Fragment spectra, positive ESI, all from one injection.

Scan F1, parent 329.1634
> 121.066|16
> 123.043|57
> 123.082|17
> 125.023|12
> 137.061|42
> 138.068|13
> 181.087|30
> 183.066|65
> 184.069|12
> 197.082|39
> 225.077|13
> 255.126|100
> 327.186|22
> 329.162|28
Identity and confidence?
Tentative formulas, best first: C19H22FN2O2+, score 0.23. Eluted at 12.2 min.

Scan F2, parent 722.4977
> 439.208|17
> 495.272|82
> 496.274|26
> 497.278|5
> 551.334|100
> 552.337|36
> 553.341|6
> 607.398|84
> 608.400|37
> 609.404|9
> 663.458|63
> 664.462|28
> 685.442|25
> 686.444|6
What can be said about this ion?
Tentative formulas, best first: C37H73NO10P+, score 0.20; C44H68NO7+, score 0.15. Eluted at 11.5 min.

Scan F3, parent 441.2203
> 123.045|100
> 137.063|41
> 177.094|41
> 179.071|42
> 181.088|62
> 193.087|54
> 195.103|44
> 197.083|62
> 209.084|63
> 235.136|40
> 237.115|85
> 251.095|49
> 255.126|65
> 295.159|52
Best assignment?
Neutral losses: C6H10O4 to 295.159. Eluted at 12.6 min.

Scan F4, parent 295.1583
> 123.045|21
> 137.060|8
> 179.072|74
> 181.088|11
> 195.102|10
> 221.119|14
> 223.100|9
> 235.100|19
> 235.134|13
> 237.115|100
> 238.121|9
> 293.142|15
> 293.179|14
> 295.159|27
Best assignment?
Tentative formulas, best first: C13H27O5S+, score 0.27. Eluted at 12.9 min.

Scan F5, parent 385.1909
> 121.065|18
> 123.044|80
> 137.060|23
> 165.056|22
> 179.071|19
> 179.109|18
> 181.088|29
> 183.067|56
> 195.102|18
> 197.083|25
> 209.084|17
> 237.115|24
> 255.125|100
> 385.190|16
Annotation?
Probably not a sample metabolite as such: calcium adduct ion, CaC17H33N2O3S+. Confidence 0.59. Eluted at 13.0 min.

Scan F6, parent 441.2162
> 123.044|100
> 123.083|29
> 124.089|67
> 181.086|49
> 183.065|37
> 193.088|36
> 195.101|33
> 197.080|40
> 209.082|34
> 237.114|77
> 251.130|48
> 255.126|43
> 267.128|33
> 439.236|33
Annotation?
Unassigned. Eluted at 12.0 min.

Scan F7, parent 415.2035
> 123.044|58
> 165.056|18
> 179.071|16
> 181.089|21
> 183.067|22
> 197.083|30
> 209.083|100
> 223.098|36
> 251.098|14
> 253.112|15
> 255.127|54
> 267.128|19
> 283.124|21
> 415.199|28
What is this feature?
Tentative formulas, best first: C23H31N2O3S+, score 0.17. Eluted at 12.6 min.

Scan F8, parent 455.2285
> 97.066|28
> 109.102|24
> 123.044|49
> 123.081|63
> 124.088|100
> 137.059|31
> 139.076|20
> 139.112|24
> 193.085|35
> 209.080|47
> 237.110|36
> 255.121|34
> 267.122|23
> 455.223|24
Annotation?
Small ions: 109.102 C8H13+. Eluted at 11.4 min.

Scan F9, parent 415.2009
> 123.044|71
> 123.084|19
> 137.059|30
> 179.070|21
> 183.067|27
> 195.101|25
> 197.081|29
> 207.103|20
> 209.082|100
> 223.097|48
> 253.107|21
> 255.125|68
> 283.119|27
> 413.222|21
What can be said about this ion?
Unassigned. Eluted at 13.1 min.

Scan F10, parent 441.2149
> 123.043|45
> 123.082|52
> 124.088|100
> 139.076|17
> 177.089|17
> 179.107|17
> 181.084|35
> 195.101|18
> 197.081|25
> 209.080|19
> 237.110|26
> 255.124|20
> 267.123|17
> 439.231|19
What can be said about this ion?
No confident match or formula. Eluted at 11.8 min.

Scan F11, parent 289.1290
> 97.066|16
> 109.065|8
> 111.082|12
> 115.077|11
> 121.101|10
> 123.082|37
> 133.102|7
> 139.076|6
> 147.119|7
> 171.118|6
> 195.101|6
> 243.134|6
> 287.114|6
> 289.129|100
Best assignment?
Neutral losses: C6H12O6 to 109.065. Small ions: 121.101 C9H13+, 111.082 C7H11O+. Eluted at 11.5 min.

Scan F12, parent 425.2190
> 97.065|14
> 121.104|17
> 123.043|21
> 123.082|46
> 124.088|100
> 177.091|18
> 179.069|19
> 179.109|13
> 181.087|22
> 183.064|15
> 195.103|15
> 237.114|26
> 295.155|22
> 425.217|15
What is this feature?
Not annotated. Eluted at 11.6 min.

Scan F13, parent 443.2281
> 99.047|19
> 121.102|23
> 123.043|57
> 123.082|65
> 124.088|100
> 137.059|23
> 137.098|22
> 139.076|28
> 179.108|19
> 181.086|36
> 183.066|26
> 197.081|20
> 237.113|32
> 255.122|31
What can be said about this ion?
Small ions: 121.102 C9H13+. Tentative formulas, best first: C22H35O9+, score 0.41. Eluted at 11.4 min.

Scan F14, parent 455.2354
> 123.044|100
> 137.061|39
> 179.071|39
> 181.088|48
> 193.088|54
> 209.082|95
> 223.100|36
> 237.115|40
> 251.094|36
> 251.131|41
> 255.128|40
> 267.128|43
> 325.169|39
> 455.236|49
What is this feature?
Tentative formulas, best first: C26H35N2O3S+, score 0.10. Eluted at 13.0 min.

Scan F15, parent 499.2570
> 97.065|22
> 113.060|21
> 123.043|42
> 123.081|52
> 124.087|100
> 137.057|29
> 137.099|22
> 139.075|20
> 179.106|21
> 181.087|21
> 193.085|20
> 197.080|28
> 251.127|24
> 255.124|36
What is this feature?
Best ion formula, uncertain: C23H40NaO10+. Confidence 0.56. Eluted at 11.7 min.
Peak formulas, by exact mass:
m/z 97.065 C6H9O+
m/z 113.060 C6H9O2+
m/z 137.057 C6H10NaO2+
m/z 139.075 C8H11O2+
m/z 179.106 C11H15O2+
m/z 181.087 C10H13O3+
m/z 193.085 C11H13O3+
m/z 197.080 C10H13O4+
m/z 255.124 C13H19O5+

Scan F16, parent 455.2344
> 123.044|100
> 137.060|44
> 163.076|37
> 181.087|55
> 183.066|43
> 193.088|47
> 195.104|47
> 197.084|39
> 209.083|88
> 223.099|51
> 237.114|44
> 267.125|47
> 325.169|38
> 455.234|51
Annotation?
Tentative formulas, best first: C26H35N2O3S+, score 0.12. Eluted at 13.0 min.

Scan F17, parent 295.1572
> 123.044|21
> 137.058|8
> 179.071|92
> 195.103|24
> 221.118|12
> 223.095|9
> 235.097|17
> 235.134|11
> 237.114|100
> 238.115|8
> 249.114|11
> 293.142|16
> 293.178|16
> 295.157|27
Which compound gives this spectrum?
Neutral losses: C2H6O to 249.114, C2H4O2 to 235.134. Eluted at 12.3 min.

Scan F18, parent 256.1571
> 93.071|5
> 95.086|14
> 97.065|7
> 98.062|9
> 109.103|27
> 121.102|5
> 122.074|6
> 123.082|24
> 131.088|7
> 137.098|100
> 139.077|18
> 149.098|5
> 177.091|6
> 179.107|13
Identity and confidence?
Small ions: 121.102 C9H13+, 95.086 C7H11+. Eluted at 11.8 min.

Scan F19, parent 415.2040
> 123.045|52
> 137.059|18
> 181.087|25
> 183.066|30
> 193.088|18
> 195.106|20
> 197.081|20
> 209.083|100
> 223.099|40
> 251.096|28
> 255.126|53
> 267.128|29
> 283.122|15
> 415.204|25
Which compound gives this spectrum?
Tentative formulas, best first: C23H31N2O3S+, score 0.17. Eluted at 12.8 min.

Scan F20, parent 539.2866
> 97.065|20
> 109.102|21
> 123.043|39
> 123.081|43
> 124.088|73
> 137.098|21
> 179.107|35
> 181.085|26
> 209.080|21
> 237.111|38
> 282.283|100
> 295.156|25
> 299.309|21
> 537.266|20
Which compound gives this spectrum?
Small ions: 109.102 C8H13+. Eluted at 11.4 min.

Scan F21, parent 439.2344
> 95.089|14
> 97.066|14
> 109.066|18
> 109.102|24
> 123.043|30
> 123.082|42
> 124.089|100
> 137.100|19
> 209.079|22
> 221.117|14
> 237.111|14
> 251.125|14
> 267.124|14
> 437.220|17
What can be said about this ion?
Small ions: 109.102 C8H13+, 97.066 C6H9O+. Eluted at 11.7 min.

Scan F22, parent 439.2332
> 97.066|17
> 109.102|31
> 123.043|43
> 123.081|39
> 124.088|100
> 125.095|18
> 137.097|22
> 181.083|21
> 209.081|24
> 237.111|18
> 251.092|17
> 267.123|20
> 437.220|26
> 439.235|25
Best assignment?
Small ions: 109.102 C8H13+. Tentative formulas, best first: C23H35O8+, score 0.40; C24H31N4O4+, score 0.16. Eluted at 11.7 min.

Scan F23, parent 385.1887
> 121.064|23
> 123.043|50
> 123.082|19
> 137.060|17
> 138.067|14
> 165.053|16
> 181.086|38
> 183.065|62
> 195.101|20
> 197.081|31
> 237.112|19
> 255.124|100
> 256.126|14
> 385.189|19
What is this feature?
No confident match or formula. Eluted at 12.0 min.

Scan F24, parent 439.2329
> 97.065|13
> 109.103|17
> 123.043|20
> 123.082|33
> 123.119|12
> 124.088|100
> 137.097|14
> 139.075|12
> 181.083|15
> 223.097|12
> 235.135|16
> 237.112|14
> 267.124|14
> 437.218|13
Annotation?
Tentative formulas, best first: C24H31N4O4+, score 0.09. Eluted at 11.6 min.

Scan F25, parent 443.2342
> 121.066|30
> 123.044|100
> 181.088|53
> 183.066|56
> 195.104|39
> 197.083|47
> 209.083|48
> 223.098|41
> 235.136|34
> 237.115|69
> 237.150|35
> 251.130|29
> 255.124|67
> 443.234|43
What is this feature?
Tentative formulas, best first: C25H35N2O3S+, score 0.14. Eluted at 12.7 min.

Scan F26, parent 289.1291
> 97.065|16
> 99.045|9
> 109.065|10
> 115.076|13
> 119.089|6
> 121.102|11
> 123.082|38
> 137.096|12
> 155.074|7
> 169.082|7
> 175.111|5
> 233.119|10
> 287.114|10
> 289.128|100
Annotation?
Neutral losses: C6H12O6 to 109.065. Small ions: 121.102 C9H13+. Tentative formulas, best first: C12H22N2O4P+, score 0.11. Eluted at 11.5 min.

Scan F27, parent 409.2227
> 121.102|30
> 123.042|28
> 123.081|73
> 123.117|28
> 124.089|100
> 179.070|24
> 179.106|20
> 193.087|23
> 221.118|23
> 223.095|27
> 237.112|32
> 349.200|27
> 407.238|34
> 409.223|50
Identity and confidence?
Neutral losses: C2H4O2 to 349.200. Small ions: 123.117 C9H15+, 121.102 C9H13+. Eluted at 11.3 min.

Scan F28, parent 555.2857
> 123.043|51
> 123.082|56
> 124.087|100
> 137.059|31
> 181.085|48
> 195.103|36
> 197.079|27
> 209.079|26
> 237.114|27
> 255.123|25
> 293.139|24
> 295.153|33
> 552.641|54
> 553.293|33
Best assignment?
Not annotated. Eluted at 11.6 min.

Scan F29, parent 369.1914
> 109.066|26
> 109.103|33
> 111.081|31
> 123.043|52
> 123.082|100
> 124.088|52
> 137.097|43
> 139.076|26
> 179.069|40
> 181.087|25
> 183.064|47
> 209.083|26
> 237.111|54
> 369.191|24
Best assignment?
Best ion formula, uncertain: C17H30NaO7+. This scan alone may not settle the call. Confidence 0.54. Eluted at 11.3 min.
Peak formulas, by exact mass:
m/z 109.066 C7H9O+
m/z 111.081 C7H11O+
m/z 137.097 C9H13O+
m/z 139.076 C8H11O2+
m/z 237.111 C11H18NaO4+
m/z 369.191 C17H30NaO7+ (precursor)

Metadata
Sample origin: Homo sapiens
Instrument: maXis
Study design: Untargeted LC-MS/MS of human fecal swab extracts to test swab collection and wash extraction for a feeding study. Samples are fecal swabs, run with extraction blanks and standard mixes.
Run details: extract: 90% ethanol, resuspended in 50% methanol; method: C18 RP-UHPLC, positive ESI, Bruker maXis Impact HD; material: feces (swab extract)
Title: feeding study
